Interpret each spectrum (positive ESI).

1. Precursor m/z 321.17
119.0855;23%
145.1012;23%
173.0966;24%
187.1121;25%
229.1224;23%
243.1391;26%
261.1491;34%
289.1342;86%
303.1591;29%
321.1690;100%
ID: Low-mass fragments fit 145.1012 C11H13+, 119.0855 C9H11+. No formula scored well. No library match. RT = 8.7 min

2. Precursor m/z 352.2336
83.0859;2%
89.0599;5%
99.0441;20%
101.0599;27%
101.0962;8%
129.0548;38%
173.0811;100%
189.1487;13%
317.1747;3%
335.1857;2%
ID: Low-mass fragments fit 129.0548 C6H9O3+, 101.0962 C6H13O+, 101.0599 C5H9O2+, 99.0441 C5H7O2+, 89.0599 C4H9O2+. No formula scored well. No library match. RT = 8.7 min

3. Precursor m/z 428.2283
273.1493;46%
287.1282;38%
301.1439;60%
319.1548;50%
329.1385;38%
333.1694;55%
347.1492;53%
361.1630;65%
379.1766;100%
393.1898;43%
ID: No formula scored well. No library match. RT = 8.7 min

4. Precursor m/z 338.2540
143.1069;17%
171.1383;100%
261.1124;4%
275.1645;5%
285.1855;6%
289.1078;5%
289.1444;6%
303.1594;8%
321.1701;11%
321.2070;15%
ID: No formula scored well. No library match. RT = 8.8 min

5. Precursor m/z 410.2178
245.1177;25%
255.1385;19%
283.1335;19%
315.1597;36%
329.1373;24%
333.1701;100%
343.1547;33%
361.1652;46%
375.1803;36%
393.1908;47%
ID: No formula scored well. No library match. RT = 8.8 min

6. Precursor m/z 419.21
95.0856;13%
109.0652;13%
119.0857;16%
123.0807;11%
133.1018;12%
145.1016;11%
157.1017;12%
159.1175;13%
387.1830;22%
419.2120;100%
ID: Low-mass fragments fit 159.1175 C12H15+, 157.1017 C12H13+, 145.1016 C11H13+, 133.1018 C10H13+, 123.0807 C8H11O+, 119.0857 C9H11+, 109.0652 C7H9O+, 95.0856 C7H11+. No formula scored well. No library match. RT = 8.8 min

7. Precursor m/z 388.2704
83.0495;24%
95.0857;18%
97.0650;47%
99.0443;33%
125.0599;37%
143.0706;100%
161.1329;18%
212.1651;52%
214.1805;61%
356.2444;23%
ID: Low-mass fragments fit 161.1329 C12H17+, 143.0706 C7H11O3+, 125.0599 C7H9O2+, 99.0443 C5H7O2+, 97.0650 C6H9O+, 95.0857 C7H11+, 83.0495 C5H7O+. No formula scored well. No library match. RT = 8.9 min

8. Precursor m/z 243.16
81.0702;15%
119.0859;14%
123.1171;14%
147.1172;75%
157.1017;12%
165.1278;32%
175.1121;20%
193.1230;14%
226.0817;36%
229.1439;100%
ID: Low-mass fragments fit 165.1278 C11H17O+, 123.1171 C9H15+, 81.0702 C6H9+. No formula scored well. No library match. RT = 8.9 min

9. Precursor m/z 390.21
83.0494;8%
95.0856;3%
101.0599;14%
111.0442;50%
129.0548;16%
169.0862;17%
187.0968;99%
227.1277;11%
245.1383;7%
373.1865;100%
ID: Low-mass fragments fit 169.0862 C9H13O3+, 129.0548 C6H9O3+, 111.0442 C6H7O2+, 101.0599 C5H9O2+, 83.0494 C5H7O+. No formula scored well. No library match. RT = 9.0 min

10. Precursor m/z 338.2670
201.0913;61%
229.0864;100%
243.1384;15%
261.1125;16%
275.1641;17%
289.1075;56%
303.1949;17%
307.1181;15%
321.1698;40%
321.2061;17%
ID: No formula scored well. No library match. RT = 9.0 min

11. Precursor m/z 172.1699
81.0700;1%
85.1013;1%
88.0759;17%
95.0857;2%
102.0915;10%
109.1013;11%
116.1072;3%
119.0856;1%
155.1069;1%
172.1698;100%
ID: Low-mass fragments fit 116.1072 C6H14NO+, 102.0915 C5H12NO+, 88.0759 C4H10NO+, 85.1013 C6H13+. No formula scored well. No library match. RT = 9.0 min

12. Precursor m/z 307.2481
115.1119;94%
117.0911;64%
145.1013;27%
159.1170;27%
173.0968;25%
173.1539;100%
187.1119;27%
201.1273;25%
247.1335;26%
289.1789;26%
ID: Low-mass fragments fit 173.1539 C10H21O2+, 117.0911 C6H13O2+, 115.1119 C7H15O+. No formula scored well. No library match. RT = 9.0 min

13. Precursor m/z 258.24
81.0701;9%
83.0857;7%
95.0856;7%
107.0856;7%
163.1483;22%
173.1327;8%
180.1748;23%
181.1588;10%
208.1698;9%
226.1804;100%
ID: No formula scored well. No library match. RT = 9.1 min

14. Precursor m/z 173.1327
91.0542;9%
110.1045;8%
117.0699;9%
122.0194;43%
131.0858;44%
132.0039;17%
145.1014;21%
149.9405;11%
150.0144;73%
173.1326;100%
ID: Low-mass fragments fit 145.1014 C11H13+, 131.0858 C10H11+, 117.0699 C9H9+, 91.0542 C7H7+. No formula scored well. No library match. RT = 9.1 min

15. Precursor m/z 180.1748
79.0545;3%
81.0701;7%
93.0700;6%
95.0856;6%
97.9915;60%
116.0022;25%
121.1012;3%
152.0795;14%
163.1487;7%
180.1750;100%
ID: Low-mass fragments fit 163.1487 C12H19+, 95.0856 C7H11+, 93.0700 C7H9+, 81.0701 C6H9+, 79.0545 C6H7+. No formula scored well. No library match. RT = 9.1 min

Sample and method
Source given for the study: environmental samples
Mass spectrometer: Q Exactive
Study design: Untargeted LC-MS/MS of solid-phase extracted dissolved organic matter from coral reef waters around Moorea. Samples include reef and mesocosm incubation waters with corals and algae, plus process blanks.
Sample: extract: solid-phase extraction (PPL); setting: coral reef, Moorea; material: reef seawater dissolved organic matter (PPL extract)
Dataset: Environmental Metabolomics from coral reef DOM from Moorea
